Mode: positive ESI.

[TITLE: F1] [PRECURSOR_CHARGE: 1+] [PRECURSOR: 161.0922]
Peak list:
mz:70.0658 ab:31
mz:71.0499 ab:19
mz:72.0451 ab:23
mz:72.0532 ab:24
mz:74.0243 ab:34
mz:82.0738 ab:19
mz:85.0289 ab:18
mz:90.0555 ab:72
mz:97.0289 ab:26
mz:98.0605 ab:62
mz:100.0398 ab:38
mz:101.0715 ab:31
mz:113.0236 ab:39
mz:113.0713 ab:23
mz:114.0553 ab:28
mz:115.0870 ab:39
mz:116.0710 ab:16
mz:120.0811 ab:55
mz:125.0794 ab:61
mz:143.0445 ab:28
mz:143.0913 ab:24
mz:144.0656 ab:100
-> Mass differences fit NH3 to 144.0656, CH3NO to 116.0710, CH2O2 to 115.0870, C2H4O2 to 101.0715. Formula candidates: C6H13N2O3+ (63% of fragment height). Top candidate: [M+H]+ of C6H12N2O3. If C6H13N2O3+: fragments: 144.0656 C6H10NO3+, 116.0710 C5H10NO2+, 115.0870 C5H11N2O+, 114.0553 C5H8NO2+, 113.0713 C5H9N2O+, 101.0715 C4H9N2O+, 100.0398 C4H6NO2+, 98.0605 C5H8NO+, 97.0289 C5H5O2+, 90.0555 C3H8NO2+, 85.0289 C4H5O2+, 74.0243 C2H4NO2+, 72.0451 C3H6NO+, 71.0499 C4H7O+, 70.0658 C4H8N+. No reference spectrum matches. Observed at 127 s.

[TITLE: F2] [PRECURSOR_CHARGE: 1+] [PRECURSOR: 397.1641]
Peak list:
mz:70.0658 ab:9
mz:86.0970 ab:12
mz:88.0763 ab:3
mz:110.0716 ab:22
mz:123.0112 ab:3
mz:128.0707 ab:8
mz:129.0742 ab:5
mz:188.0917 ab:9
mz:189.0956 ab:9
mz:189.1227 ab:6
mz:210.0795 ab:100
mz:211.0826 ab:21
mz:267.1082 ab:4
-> Low-mass fragments fit 128.0707 C6H10NO2+, 110.0716 C5H8N3+, 86.0970 C5H12N+, 70.0658 C4H8N+. Commonly read as 110.0716 (histidine immonium), though other structures fit. No formula scored well. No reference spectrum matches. Observed at 132 s.

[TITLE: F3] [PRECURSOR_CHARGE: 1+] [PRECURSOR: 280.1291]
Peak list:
mz:70.0658 ab:8 (C4H8N+)
mz:72.0816 ab:8 (C4H10N+)
mz:84.0450 ab:3
mz:84.0815 ab:7 (C5H10N+)
mz:87.0559 ab:6 (C3H7N2O+)
mz:98.0607 ab:3
mz:100.0760 ab:7 (C5H10NO+)
mz:103.0548 ab:3
mz:110.0716 ab:6 (C5H8N3+)
mz:120.0811 ab:74 (C8H10N+)
mz:121.0845 ab:100
mz:133.0609 ab:27 (C4H9N2O3+)
mz:134.0641 ab:8
mz:142.0504 ab:6 (C6H8NO3+)
mz:150.0776 ab:11
mz:179.0926 ab:3
mz:220.0600 ab:3
mz:221.0630 ab:4
mz:238.1187 ab:4
mz:239.1135 ab:3
mz:263.1037 ab:4
mz:264.1059 ab:15
-> Tentatively Phe-Asn, NC(=O)CC(NC(=O)C(N)Cc1ccccc1)C(=O)O or a related isomer (C13H17N3O4, [M+H]+). Likely class: Carboxylic acids and derivatives. Observed at 133 s.
Possible structures for C13H17N3O4 [M+H]+ (probability): Phe-Asn, NC(=O)CC(NC(=O)C(N)Cc1ccccc1)C(=O)O 0.41; something else 0.59

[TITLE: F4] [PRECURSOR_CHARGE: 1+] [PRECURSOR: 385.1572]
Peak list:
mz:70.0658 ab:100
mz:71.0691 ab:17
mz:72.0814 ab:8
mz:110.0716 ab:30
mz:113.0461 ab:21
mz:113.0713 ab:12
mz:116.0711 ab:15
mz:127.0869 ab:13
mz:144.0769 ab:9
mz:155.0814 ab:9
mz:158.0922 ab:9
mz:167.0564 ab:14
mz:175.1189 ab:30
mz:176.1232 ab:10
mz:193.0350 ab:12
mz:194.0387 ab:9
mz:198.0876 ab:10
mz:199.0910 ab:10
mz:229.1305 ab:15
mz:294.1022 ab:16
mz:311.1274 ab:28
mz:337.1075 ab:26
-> Low-mass fragments fit 167.0564 C6H7N4O2+, 155.0814 C7H11N2O2+, 144.0769 C5H10N3O2+, 127.0869 C6H11N2O+, 116.0711 C5H10NO2+, 113.0713 C5H9N2O+, 110.0716 C5H8N3+, 72.0814 C4H10N+. Commonly read as 110.0716 (histidine immonium), though other structures fit. No formula scored well. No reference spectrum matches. Observed at 145 s.

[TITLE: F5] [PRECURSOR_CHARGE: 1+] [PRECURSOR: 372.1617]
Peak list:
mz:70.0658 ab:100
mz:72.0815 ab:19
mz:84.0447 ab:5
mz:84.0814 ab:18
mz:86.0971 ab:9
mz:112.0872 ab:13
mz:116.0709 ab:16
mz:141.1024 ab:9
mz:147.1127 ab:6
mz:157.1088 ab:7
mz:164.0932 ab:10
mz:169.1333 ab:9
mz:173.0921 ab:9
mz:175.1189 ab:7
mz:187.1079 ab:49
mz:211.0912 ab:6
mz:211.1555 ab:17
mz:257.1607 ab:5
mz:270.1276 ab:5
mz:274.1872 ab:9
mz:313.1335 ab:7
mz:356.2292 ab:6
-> Low-mass fragments fit 173.0921 C7H13N2O3+, 164.0932 C7H10N5+, 157.1088 C6H13N4O+, 147.1127 C6H15N2O2+, 141.1024 C7H13N2O+, 116.0709 C5H10NO2+, 112.0872 C5H10N3+, 86.0971 C5H12N+, 84.0814 C5H10N+, 84.0447 C4H6NO+. Commonly read as 84.0814 (lysine or pipecolate immonium), though other structures fit. No formula scored well. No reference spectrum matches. Observed at 145 s.

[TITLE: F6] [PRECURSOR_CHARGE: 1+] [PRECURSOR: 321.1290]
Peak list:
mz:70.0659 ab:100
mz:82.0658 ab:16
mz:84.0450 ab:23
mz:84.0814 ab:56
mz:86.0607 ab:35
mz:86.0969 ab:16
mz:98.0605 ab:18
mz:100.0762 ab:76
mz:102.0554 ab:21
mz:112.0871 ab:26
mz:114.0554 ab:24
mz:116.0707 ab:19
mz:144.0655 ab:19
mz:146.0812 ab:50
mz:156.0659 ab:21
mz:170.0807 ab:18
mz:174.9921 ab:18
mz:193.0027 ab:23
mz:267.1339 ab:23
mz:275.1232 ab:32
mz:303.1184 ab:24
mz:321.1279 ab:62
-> Mass differences fit H2O to 303.1184. Low-mass fragments fit 156.0659 C7H10NO3+, 146.0812 C6H12NO3+, 144.0655 C6H10NO3+, 116.0707 C5H10NO2+, 114.0554 C5H8NO2+, 112.0871 C5H10N3+, 102.0554 C4H8NO2+, 100.0762 C5H10NO+, 98.0605 C5H8NO+, 86.0969 C5H12N+, 86.0607 C4H8NO+, 84.0814 C5H10N+, 84.0450 C4H6NO+, 82.0658 C5H8N+. Commonly read as 86.0969 (leucine or isoleucine immonium), 84.0814 (lysine or pipecolate immonium), 84.0450 (glutamate or glutamine fragment), though other structures fit. No formula scored well. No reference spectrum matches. Observed at 146 s.

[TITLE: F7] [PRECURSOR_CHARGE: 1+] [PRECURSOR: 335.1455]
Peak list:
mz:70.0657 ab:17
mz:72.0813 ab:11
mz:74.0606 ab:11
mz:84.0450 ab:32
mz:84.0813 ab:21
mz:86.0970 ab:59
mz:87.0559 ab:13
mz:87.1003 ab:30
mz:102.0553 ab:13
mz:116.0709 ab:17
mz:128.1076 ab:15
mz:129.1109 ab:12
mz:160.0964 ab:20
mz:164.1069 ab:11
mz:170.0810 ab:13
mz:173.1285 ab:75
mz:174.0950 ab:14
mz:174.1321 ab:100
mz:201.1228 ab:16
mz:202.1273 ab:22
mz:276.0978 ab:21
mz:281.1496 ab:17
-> Low-mass fragments fit 173.1285 C8H17N2O2+, 128.1076 C7H14NO+, 116.0709 C5H10NO2+, 102.0553 C4H8NO2+, 87.0559 C3H7N2O+, 86.0970 C5H12N+, 84.0813 C5H10N+, 84.0450 C4H6NO+, 74.0606 C3H8NO+, 72.0813 C4H10N+, 70.0657 C4H8N+. Commonly read as 86.0970 (leucine or isoleucine immonium), 84.0813 (lysine or pipecolate immonium), 84.0450 (glutamate or glutamine fragment), though other structures fit. No formula scored well. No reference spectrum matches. Observed at 155 s.

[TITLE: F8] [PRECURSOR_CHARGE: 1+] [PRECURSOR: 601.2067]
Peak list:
mz:70.0657 ab:2
mz:80.0500 ab:2
mz:84.0450 ab:37 (C4H6NO+)
mz:96.0449 ab:17 (C5H6NO+)
mz:97.0288 ab:6 (C5H5O2+)
mz:98.0606 ab:12 (C5H8NO+)
mz:99.0445 ab:3
mz:108.0446 ab:4 (C6H6NO+)
mz:109.0286 ab:5 (C6H5O2+)
mz:126.0551 ab:100 (C6H8NO2+)
mz:127.0391 ab:5 (C6H7O3+)
mz:138.0549 ab:78 (C7H8NO2+)
mz:144.0655 ab:56 (C6H10NO3+)
mz:168.0656 ab:19 (C8H10NO3+)
mz:186.0762 ab:50 (C8H12NO4+)
mz:204.0867 ab:100 (C8H14NO5+)
mz:380.1181 ab:6
mz:499.3408 ab:2
-> Tentatively beta-GlcpNAc-(1->4)-GlcpA-(1->3)-GlcpNAc, CC(=O)NC1C(OC2C(C(=O)O)OC(OC3C(O)C(CO)OC(O)C3NC(C)=O)C(O)C2O)OC(CO)C(O)C1O or a related isomer (C22H36N2O17, [M+H]+). Likely class: Organooxygen compounds. Observed at 159 s.

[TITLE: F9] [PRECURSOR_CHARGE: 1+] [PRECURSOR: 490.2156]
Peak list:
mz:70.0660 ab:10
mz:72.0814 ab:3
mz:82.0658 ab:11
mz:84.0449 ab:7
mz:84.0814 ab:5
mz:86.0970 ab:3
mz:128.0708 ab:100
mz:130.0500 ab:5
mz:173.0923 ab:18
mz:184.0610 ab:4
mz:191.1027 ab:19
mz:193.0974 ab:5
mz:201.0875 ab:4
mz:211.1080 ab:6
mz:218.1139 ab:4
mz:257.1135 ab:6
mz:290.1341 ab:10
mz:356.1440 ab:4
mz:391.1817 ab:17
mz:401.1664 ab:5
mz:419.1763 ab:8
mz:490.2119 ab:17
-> Low-mass fragments fit 173.0923 C7H13N2O3+, 130.0500 C5H8NO3+, 128.0708 C6H10NO2+, 84.0814 C5H10N+, 84.0449 C4H6NO+, 82.0658 C5H8N+. No formula scored well. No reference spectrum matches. Observed at 167 s.

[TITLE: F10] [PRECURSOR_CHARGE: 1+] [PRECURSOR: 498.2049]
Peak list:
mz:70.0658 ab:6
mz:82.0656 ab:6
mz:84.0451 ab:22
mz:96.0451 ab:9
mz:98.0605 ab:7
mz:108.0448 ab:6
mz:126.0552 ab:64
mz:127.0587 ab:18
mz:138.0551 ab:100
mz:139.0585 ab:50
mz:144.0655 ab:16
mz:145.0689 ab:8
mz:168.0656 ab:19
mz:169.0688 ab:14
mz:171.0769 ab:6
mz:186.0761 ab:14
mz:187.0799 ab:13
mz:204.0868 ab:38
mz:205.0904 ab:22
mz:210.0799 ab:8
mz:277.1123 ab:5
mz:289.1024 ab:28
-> Low-mass fragments fit 171.0769 C7H11N2O3+, 168.0656 C8H10NO3+, 144.0655 C6H10NO3+, 138.0551 C7H8NO2+, 126.0552 C6H8NO2+, 108.0448 C6H6NO+, 98.0605 C5H8NO+, 96.0451 C5H6NO+, 84.0451 C4H6NO+, 82.0656 C5H8N+. Commonly read as 84.0451 (glutamate or glutamine fragment), though other structures fit. No formula scored well. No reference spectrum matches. Observed at 172 s.

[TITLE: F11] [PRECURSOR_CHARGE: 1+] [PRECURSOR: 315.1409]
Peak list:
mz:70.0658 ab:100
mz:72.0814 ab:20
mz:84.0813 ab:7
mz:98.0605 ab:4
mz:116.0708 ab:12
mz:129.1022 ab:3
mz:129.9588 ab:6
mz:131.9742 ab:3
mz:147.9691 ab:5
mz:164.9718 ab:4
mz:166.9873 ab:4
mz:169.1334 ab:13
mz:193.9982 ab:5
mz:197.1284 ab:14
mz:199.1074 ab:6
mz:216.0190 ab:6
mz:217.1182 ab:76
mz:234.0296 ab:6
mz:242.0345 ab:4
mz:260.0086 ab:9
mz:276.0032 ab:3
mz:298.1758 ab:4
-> Low-mass fragments fit 116.0708 C5H10NO2+, 84.0813 C5H10N+, 72.0814 C4H10N+, 70.0658 C4H8N+. Commonly read as 70.0658 (proline immonium), though other structures fit. No formula scored well. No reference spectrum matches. Observed at 182 s.

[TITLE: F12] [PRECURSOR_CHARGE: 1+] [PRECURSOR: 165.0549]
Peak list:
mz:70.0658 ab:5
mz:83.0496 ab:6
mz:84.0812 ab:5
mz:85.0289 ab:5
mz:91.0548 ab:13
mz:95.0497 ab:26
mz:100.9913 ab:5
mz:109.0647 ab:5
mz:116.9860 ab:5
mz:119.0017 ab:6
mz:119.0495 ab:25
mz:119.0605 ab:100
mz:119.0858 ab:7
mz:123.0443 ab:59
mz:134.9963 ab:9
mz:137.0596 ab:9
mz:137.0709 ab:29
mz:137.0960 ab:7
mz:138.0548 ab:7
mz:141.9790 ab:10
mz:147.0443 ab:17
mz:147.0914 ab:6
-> Mass differences fit H2O to 147.0443, C2H2O to 123.0443, CH2O2 to 119.0495, C2H2O3 to 91.0548. Low-mass fragments fit 123.0443 C7H7O2+, 119.0605 C7H7N2+, 109.0647 C7H9O+, 95.0497 C6H7O+, 91.0548 C7H7+, 85.0289 C4H5O2+, 83.0496 C5H7O+. No formula scored well. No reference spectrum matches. Observed at 185 s.

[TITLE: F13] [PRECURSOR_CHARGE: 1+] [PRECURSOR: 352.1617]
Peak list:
mz:70.0658 ab:13 (C4H8N+)
mz:84.0813 ab:6 (C5H10N+)
mz:95.0609 ab:6 (C5H7N2+)
mz:99.0921 ab:4 (C5H11N2+)
mz:110.0716 ab:100 (C5H8N3+)
mz:127.0868 ab:18 (C6H11N2O+)
mz:138.0659 ab:5 (C6H8N3O+)
mz:143.0816 ab:11 (C6H11N2O2+)
mz:150.0775 ab:13 (C6H8N5+)
mz:154.0500 ab:20 (C7H8NO3+)
mz:155.0427 ab:5
mz:156.0402 ab:10 (C5H6N3O3+)
mz:156.0769 ab:29 (C6H10N3O2+)
mz:158.0600 ab:7 (C10H8NO+)
mz:164.1184 ab:16 (C9H14N3+)
mz:197.0923 ab:9 (C9H13N2O3+)
mz:209.1399 ab:31 (C10H17N4O+)
mz:215.1389 ab:5 (C10H19N2O3+)
mz:237.1348 ab:27 (C11H17N4O2+)
mz:253.0967 ab:5
mz:334.1488 ab:5
mz:352.1611 ab:42 (precursor)
-> Tentative composition C15H22N5O5+. Observed at 191 s.
Possible structures for C15H23N5O6 [M+H-H2O]+ (probability): CC(C)C(NC(=O)C(N)CC(=O)O)C(=O)NC(Cc1cnc[nH]1)C(=O)O 0.20; something else 0.80

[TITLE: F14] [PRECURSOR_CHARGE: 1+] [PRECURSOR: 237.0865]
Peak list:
mz:70.0659 ab:31 (C4H8N+)
mz:72.0815 ab:25
mz:82.0657 ab:27 (C5H8N+)
mz:84.0450 ab:23 (C4H6NO+)
mz:84.0814 ab:36 (C5H10N+)
mz:85.0290 ab:29 (C4H5O2+)
mz:86.0971 ab:44
mz:100.0398 ab:69 (C4H6NO2+)
mz:107.0607 ab:22 (C6H7N2+)
mz:108.0811 ab:49 (C7H10N+)
mz:109.0287 ab:61 (C6H5O2+)
mz:128.0708 ab:100 (C6H10NO2+)
mz:146.0449 ab:82 (C5H8NO4+)
mz:147.0640 ab:22
mz:149.0267 ab:30
mz:154.0497 ab:35 (C7H8NO3+)
mz:164.0704 ab:46 (C9H10NO2+)
mz:174.0762 ab:23
mz:192.0669 ab:86 (C10H10NO3+)
mz:192.0870 ab:20
mz:220.0605 ab:23 (C11H10NO4+)
mz:220.0805 ab:42
-> Tentative composition C11H13N2O4+. Observed at 206 s.

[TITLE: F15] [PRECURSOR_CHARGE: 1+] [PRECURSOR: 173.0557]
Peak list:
mz:70.0658 ab:34 (C4H8N+)
mz:72.0815 ab:7
mz:83.0610 ab:41 (C4H7N2+)
mz:84.0450 ab:6 (C4H6NO+)
mz:84.0814 ab:10
mz:86.0970 ab:8
mz:87.0558 ab:5 (C3H7N2O+)
mz:87.0797 ab:6
mz:90.9482 ab:4
mz:112.0873 ab:4
mz:114.0556 ab:4 (C5H8NO2+)
mz:115.0543 ab:6
mz:116.0706 ab:5
mz:127.0504 ab:97 (C5H7N2O2+)
mz:128.1072 ab:6
mz:130.0499 ab:4 (C5H8NO3+)
mz:142.0653 ab:5
mz:143.0730 ab:19
mz:144.0811 ab:20
mz:170.0601 ab:22
mz:171.0634 ab:4
mz:173.0558 ab:100 (precursor)
-> Ion C6H9N2O4+, likely [M+H]+ of C6H8N2O4; structure open. Likely class: Carboxylic acids and derivatives. Observed at 209 s.

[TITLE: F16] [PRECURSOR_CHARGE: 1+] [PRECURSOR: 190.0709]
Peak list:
mz:74.0607 ab:19 (C3H8NO+)
mz:81.0341 ab:14 (C5H5O+)
mz:82.0657 ab:17 (C5H8N+)
mz:86.0064 ab:7
mz:88.0397 ab:7 (C3H6NO2+)
mz:94.0658 ab:11 (C6H8N+)
mz:99.0083 ab:6 (C4H3O3+)
mz:100.0761 ab:87 (C5H10NO+)
mz:102.0554 ab:44 (C4H8NO2+)
mz:105.0702 ab:13
mz:118.0655 ab:9
mz:120.0810 ab:20
mz:128.0707 ab:17 (C6H10NO2+)
mz:132.0116 ab:28
mz:135.0680 ab:9
mz:146.0275 ab:10
mz:146.0604 ab:49
mz:146.0813 ab:100 (C6H12NO3+)
mz:146.0965 ab:67
mz:150.0553 ab:10
mz:174.0547 ab:11
mz:174.0762 ab:11
-> Ion C7H12NO5+, likely [M+H]+ of C7H11NO5; structure open. Likely class: Carboxylic acids and derivatives. Observed at 228 s.

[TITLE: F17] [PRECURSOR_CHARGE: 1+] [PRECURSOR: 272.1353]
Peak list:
mz:70.0658 ab:19 (C4H8N+)
mz:74.0243 ab:5 (C2H4NO2+)
mz:86.0970 ab:19 (C5H12N+)
mz:96.0813 ab:4 (C6H10N+)
mz:97.0652 ab:4
mz:98.0353 ab:7 (C3H4N3O+)
mz:100.0510 ab:5 (C3H6N3O+)
mz:110.0352 ab:10 (C4H4N3O+)
mz:115.0757 ab:6 (C6H11O2+)
mz:116.0709 ab:10 (C5H10NO2+)
mz:123.0919 ab:4 (C7H11N2+)
mz:130.0500 ab:5 (C5H8NO3+)
mz:166.0975 ab:46 (C8H12N3O+)
mz:173.0923 ab:3
mz:175.1191 ab:6 (C6H15N4O2+)
mz:184.1085 ab:3
mz:186.1237 ab:5 (C8H16N3O2+)
mz:187.0713 ab:4
mz:212.1030 ab:100 (C9H14N3O3+)
mz:215.1389 ab:5
mz:229.1295 ab:13 (C9H17N4O3+)
mz:272.1348 ab:21 (precursor)
-> Ion C10H18N5O4+, likely [M+H]+ of C10H17N5O4; structure open. Observed at 234 s.

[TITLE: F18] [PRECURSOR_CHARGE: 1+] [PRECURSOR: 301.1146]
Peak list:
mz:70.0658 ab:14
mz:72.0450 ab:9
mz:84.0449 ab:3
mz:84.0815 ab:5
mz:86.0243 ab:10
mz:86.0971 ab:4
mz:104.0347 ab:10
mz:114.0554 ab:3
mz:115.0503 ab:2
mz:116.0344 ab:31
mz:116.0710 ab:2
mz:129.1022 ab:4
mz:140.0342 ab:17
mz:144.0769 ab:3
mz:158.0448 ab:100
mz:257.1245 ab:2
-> Low-mass fragments fit 140.0342 C6H6NO3+, 116.0344 C4H6NO3+, 104.0347 C3H6NO3+, 86.0243 C3H4NO2+, 72.0450 C3H6NO+, 70.0658 C4H8N+. Formula candidates: C11H17N4O6+ (100% of fragment height). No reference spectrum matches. Observed at 254 s.

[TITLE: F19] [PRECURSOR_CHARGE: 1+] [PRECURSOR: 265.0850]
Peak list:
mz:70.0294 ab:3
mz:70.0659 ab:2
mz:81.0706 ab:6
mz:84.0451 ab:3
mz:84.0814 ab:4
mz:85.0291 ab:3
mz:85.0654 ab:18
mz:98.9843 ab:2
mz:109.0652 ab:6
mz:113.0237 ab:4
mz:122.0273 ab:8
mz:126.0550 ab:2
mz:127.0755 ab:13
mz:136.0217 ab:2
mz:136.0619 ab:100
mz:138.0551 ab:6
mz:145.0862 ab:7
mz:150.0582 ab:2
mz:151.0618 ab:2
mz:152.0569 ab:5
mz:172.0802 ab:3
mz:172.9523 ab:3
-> Low-mass fragments fit 145.0862 C7H13O3+, 136.0619 C5H6N5+, 127.0755 C7H11O2+, 109.0652 C7H9O+, 85.0654 C5H9O+, 81.0706 C6H9+. Commonly read as 136.0619 (protonated adenine), though other structures fit. No formula scored well. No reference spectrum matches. Observed at 258 s.

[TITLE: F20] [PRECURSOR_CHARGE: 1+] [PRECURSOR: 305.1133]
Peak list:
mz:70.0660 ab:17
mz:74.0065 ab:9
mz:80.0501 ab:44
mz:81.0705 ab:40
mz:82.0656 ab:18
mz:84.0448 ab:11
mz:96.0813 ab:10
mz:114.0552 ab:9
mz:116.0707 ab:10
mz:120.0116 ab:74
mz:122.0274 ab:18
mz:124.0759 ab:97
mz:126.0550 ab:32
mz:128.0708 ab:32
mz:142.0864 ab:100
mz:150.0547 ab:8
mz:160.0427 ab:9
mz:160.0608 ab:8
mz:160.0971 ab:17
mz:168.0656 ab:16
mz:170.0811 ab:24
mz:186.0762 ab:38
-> Low-mass fragments fit 170.0811 C8H12NO3+, 168.0656 C8H10NO3+, 160.0608 C6H10NO4+, 142.0864 C7H12NO2+, 128.0708 C6H10NO2+, 126.0550 C6H8NO2+, 124.0759 C7H10NO+, 116.0707 C5H10NO2+, 114.0552 C5H8NO2+, 96.0813 C6H10N+, 84.0448 C4H6NO+, 82.0656 C5H8N+, 81.0705 C6H9+, 80.0501 C5H6N+. No formula scored well. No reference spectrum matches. Observed at 269 s.

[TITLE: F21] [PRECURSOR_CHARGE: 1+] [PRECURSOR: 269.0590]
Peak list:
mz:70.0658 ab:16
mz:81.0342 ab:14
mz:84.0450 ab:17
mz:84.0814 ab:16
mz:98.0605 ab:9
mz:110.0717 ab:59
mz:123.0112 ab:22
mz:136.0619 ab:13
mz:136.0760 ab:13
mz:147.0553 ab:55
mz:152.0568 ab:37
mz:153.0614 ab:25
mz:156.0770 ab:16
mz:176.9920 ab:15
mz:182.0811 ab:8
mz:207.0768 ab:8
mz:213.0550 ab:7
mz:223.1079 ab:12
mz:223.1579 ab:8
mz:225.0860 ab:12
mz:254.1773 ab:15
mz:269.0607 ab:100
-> Low-mass fragments fit 147.0553 C8H7N2O+, 136.0760 C8H10NO+, 98.0605 C5H8NO+, 84.0814 C5H10N+, 84.0450 C4H6NO+. Commonly read as 136.0760 (tyrosine immonium), 84.0814 (lysine or pipecolate immonium), 84.0450 (glutamate or glutamine fragment), though other structures fit. No formula scored well. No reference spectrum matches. Observed at 280 s.

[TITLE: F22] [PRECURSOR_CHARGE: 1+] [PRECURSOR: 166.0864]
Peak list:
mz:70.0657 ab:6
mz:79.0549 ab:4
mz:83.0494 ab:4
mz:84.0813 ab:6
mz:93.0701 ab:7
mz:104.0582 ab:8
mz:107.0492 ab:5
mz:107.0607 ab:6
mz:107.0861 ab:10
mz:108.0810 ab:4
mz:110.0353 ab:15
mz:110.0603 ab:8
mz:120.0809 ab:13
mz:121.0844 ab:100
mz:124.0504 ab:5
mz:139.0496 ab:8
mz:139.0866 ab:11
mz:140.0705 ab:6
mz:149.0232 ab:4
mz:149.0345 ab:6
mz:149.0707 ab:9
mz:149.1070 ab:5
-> Ion C9H12NO2+, likely [M+H]+ of C9H11NO2; structure open. Much of the strong signal is not assigned to this ion. Observed at 290 s.

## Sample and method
Organism: Streptomyces clavuligerus
Mass spectrometer: Q Exactive
Run details: extract: methanol; genotype: nocE overexpression
Dataset: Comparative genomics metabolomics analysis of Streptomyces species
